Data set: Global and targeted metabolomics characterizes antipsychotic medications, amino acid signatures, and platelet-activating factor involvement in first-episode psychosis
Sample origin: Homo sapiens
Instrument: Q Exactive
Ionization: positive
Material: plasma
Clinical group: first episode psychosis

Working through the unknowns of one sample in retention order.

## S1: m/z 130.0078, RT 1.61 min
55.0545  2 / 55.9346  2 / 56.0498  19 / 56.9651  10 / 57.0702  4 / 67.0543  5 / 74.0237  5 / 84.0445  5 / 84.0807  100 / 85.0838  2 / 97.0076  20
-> No formula scored well. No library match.

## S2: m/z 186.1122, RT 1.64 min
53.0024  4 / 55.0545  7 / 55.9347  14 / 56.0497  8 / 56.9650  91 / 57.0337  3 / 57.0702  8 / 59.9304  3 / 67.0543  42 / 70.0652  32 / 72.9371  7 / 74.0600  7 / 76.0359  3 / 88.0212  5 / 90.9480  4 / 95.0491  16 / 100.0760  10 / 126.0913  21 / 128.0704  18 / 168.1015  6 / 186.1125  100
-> C9H16NO3+; most likely C9H15NO3 as [M+H]+. No structure assigned. A better scan would help confirm this. Estimated probability 0.73.
Assigned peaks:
  53.0024 C3HO+
  55.0545 C4H7+
  56.0497 C3H6N+
  57.0702 C4H9+
  67.0543 C5H7+
  70.0652 C4H8N+
  74.0600 C3H8NO+
  95.0491 C6H7O+ loss of C3H9NO2
  100.0760 C5H10NO+ loss of C4H6O2
  126.0913 C7H12NO+ loss of C2H4O2
  128.0704 C6H10NO2+ loss of C3H6O
  168.1015 C9H14NO2+ loss of H2O
  186.1125 C9H16NO3+ precursor

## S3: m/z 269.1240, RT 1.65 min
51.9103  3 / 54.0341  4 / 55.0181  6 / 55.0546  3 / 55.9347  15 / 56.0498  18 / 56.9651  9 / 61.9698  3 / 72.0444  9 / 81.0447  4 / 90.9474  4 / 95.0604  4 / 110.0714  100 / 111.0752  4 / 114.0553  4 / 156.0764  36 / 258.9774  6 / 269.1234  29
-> [M+H]+ of C11H16N4O4; best candidate, uncertain: N-Acetyl-L-carnosine, CC(=O)NCCC(=O)NC(Cc1cnc[nH]1)C(=O)O. Class: Carboxylic acids and derivatives. Estimated probability 0.56.
Candidates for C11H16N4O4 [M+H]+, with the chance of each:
  N-Acetyl-L-carnosine, CC(=O)NCCC(=O)NC(Cc1cnc[nH]1)C(=O)O 56%
  other 44%
Assigned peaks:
  54.0341 C3H4N+
  55.0181 C3H3O+
  56.0498 C3H6N+
  72.0444 C3H6NO+
  81.0447 C4H5N2+
  95.0604 C5H7N2+
  110.0714 C5H8N3+
  114.0553 C5H8NO2+
  156.0764 C6H10N3O2+
  269.1234 C11H17N4O4+ precursor

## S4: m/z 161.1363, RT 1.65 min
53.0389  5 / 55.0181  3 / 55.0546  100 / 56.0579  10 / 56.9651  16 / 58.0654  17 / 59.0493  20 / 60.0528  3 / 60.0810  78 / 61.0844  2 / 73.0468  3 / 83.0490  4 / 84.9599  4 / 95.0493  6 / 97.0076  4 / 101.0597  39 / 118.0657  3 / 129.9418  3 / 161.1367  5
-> Composition C8H18NO2+; not identified further. What was isolated is the M+1 isotope of that ion. Estimated probability 0.95.

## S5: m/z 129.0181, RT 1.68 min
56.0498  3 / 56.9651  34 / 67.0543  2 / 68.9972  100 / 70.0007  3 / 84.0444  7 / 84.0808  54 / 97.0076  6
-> Mass differences fit C2H4O2 to 68.9972. No formula scored well. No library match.

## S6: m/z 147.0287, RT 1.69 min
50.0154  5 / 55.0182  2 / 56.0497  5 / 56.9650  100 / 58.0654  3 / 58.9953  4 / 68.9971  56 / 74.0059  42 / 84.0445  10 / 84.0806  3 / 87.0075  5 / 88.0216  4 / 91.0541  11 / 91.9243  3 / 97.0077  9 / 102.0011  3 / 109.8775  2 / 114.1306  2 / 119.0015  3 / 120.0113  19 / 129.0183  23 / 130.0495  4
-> Tentative composition C5H7O5+. Much of the strong signal is not assigned to this ion.

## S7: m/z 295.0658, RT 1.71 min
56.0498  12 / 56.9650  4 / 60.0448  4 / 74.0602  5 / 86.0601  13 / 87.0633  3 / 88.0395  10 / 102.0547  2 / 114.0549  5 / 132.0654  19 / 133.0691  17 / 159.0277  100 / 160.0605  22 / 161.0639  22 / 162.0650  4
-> Tentative composition C10H8N8NaO2+.

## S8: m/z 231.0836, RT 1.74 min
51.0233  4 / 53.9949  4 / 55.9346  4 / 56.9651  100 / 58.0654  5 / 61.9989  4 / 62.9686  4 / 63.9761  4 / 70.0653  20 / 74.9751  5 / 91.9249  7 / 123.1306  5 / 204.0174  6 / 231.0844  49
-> Fragments with one fitting formula: 70.0653 C4H8N+, 58.0654 C3H8N+. Possible markers: 70.0653 (proline immonium). No formula scored well. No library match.

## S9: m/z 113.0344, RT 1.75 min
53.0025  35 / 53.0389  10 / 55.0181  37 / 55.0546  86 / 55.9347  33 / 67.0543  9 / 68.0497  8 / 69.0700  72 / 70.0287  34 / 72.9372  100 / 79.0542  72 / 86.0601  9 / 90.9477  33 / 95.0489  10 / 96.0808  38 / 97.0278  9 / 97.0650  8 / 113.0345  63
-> Composition C4H5N2O2+; not identified further. Much of the strong signal is not assigned to this ion.

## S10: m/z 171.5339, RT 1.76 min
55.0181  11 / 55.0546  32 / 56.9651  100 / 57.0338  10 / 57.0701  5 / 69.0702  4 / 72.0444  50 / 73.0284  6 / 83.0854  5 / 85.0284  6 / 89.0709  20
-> No formula scored well. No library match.

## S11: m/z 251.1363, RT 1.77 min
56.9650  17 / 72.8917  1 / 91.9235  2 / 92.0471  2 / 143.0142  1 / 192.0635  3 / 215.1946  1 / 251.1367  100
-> Composition C11H20N2NaO3+; not identified further. Another ion of the same compound would help confirm this.

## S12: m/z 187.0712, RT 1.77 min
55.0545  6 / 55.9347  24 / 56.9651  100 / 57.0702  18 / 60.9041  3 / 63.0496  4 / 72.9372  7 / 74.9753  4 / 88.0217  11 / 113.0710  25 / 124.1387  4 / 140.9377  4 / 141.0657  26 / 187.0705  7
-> C7H11N2O4+; most likely C7H10N2O4 as [M+H]+. No structure assigned. Much of the strong signal is not assigned to this ion.

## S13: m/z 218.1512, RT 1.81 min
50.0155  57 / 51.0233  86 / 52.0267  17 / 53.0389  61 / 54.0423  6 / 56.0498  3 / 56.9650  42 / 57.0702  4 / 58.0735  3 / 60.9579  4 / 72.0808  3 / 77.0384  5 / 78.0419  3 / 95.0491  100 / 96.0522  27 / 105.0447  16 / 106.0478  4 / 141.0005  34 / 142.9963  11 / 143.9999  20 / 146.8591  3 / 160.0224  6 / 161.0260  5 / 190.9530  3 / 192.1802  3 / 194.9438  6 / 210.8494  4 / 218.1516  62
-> Tentative composition C12H21NNaO+. Another ion of the same compound would help confirm this. Estimated probability 0.76.
Assigned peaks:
  50.0155 C4H2+•
  51.0233 C4H3+
  53.0389 C4H5+
  77.0384 C6H5+
  95.0491 C6H7O+
  218.1516 C12H21NNaO+ precursor

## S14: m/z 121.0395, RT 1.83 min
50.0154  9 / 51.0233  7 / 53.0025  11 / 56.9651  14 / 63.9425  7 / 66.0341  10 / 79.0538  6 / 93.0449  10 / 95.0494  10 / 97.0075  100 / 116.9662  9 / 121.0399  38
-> Composition C6H5N2O+; not identified further. Another ion of the same compound would help confirm this. Much of the strong signal is not assigned to this ion.

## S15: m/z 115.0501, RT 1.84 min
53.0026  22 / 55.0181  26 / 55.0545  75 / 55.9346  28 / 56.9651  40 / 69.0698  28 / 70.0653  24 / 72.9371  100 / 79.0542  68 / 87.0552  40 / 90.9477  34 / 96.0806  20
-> Tentative composition C4H7N2O2+. The call may need more than this one scan.

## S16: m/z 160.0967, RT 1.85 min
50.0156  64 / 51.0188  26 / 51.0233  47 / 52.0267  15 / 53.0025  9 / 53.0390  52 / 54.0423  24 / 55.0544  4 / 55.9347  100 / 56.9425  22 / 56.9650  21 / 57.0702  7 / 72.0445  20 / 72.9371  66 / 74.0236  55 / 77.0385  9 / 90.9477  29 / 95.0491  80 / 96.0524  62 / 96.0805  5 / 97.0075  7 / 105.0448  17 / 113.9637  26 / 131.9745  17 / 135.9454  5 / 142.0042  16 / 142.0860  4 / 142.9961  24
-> C7H14NO3+; most likely C7H13NO3 as [M+H]+. No structure assigned. Much of the strong signal is not assigned to this ion.

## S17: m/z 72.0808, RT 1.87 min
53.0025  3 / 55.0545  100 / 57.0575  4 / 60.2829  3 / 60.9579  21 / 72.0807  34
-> Composition C4H10N+; not identified further. Estimated probability 1.00.
Assigned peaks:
  55.0545 C4H7+ loss of NH3
  72.0807 C4H10N+ precursor

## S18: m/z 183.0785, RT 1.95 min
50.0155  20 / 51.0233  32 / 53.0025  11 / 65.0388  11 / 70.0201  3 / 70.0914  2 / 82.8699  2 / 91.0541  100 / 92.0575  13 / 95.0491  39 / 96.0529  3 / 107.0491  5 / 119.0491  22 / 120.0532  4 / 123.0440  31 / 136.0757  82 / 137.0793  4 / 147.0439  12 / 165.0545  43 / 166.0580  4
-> Fragments with one fitting formula: 91.0541 C7H7+, 65.0388 C5H5+, 51.0233 C4H3+. Possible markers: 91.0541 (benzyl or tropylium). No formula scored well. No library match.

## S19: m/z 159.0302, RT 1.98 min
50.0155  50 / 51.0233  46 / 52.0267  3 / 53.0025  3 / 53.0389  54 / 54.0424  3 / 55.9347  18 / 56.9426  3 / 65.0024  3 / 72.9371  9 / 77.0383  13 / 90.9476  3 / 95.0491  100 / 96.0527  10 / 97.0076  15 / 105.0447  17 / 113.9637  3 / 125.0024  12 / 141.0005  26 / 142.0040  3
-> Composition C6H8NO2S+; not identified further. Class: Benzene and substituted derivatives. What was isolated is the M+1 isotope of that ion. Estimated probability 0.98.
